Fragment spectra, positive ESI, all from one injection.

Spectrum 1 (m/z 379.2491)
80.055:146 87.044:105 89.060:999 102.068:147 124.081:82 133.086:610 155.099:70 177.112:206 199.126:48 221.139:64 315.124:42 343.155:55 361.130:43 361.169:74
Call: Tentative composition C22H35O5+. Estimated probability 0.74. Elutes at 4.9 min.

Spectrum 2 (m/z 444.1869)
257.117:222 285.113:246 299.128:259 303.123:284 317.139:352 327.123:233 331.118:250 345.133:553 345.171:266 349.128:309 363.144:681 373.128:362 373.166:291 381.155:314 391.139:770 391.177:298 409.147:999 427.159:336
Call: Likely formula C20H26O10 ([M+NH4]+, ion C20H30NO10+). Estimated probability 0.97. Elutes at 5.0 min.

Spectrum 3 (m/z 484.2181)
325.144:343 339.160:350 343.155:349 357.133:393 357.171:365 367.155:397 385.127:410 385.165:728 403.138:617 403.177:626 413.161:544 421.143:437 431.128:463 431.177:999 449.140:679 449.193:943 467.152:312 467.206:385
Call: Peaks explained: 403.177 C22H27O7+, 403.138 C21H23O8+, 385.165 C22H25O6+, 367.155 C22H23O5+. Likely formula C23H30O10 ([M+NH4]+, ion C23H34NO10+). Elutes at 5.0 min.

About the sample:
Source given for the study: environmental samples
Instrument: Q Exactive
Study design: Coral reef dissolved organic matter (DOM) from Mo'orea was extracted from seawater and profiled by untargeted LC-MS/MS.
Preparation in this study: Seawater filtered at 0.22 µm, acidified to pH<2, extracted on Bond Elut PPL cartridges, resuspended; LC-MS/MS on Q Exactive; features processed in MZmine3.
Setting: coral reef, Mo'orea
Method: Q Exactive LC-MS/MS, PPL extract
Material: seawater DOM (PPL extract)
Data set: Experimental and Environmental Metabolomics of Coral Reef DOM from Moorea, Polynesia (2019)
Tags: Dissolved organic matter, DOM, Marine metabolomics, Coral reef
